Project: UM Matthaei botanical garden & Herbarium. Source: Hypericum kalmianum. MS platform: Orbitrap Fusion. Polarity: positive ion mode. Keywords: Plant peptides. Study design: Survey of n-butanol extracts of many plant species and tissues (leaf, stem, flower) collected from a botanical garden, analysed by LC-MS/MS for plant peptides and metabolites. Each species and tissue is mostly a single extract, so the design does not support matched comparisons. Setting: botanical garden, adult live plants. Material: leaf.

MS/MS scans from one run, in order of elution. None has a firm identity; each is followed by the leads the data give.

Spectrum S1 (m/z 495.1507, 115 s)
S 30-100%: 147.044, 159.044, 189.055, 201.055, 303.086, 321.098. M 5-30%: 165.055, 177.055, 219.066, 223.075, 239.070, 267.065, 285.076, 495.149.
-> Ion formula probably C23H27O12+. Estimated probability 0.68.
Fragment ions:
  147.044 C9H7O2+
  159.044 C10H7O2+
  165.055 C9H9O3+
  177.055 C10H9O3+
  189.055 C11H9O3+
  201.055 C12H9O3+
  219.066 C12H11O4+
  223.075 C15H11O2+
  239.070 C15H11O3+
  267.065 C16H11O4+
  285.076 C16H13O5+
  303.086 C16H15O6+
  321.098 C16H17O7+
  495.149 C23H27O12+ precursor

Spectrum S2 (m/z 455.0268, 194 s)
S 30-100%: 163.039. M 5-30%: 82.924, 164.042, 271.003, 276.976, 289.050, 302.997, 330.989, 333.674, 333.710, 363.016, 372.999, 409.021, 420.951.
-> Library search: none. Tentative formulas, best first: C18H20BrN2O5S+ 0.09. Mass differences fit CH2O2 to 409.021.

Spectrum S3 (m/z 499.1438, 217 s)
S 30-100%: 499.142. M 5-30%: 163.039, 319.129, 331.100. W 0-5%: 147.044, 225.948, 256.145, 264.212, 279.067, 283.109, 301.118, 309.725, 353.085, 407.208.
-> Ion formula probably C20H28NaO13+. A better scan would help confirm this. Estimated probability 0.58.
Fragment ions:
  147.044 C9H7O2+
  163.039 C9H7O3+
  256.145 C17H20O2+•
  331.100 C12H20NaO9+
  353.085 C14H18NaO9+
  499.142 C20H28NaO13+ precursor

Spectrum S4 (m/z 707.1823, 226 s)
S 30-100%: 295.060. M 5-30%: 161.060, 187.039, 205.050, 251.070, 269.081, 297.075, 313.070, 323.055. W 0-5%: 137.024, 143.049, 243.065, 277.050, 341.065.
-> Ion formula probably C32H35O18+. Estimated probability 0.72.
Fragment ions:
  143.049 C10H7O+
  161.060 C10H9O2+
  187.039 C11H7O3+
  205.050 C11H9O4+
  251.070 C16H11O3+
  269.081 C16H13O4+
  295.060 C17H11O5+
  297.075 C17H13O5+
  313.070 C17H13O6+
  323.055 C18H11O6+

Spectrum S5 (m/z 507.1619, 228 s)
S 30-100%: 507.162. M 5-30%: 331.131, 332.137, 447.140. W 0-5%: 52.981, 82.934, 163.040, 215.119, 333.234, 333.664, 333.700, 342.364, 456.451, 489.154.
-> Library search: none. Tentative formulas, best first: C21H32O12P+ 0.65. Top candidate: [M+H]+ of C21H31O12P. Under C21H32O12P+: assigned ions: 489.154 C21H30O11P+, 447.140 C19H28O10P+, 331.131 C15H24O6P+, 163.040 C9H7O3+. Mass differences fit C2H4O2 to 447.140, C6H8O6 to 331.131.

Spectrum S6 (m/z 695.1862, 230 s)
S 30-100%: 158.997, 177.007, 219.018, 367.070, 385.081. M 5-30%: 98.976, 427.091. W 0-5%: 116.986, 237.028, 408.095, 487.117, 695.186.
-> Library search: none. Tentative formulas, best first: C28H41O16P2+ 0.33.

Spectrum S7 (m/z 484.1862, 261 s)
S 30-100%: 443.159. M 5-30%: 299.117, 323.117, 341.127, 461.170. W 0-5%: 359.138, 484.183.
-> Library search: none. Tentative formulas, best first: C28H26N3O5+ 0.14; C19H34NO11S+ 0.13.

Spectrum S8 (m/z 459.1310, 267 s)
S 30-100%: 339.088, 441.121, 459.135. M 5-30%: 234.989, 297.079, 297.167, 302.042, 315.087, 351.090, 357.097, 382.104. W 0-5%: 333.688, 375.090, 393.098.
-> Ion formula probably C23H23O10+. A better scan would help confirm this. Estimated probability 0.79.
Fragment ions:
  302.042 C15H10O7+•
  315.087 C17H15O6+
  339.088 C19H15O6+
  357.097 C19H17O7+
  393.098 C22H17O7+
  441.121 C23H21O9+
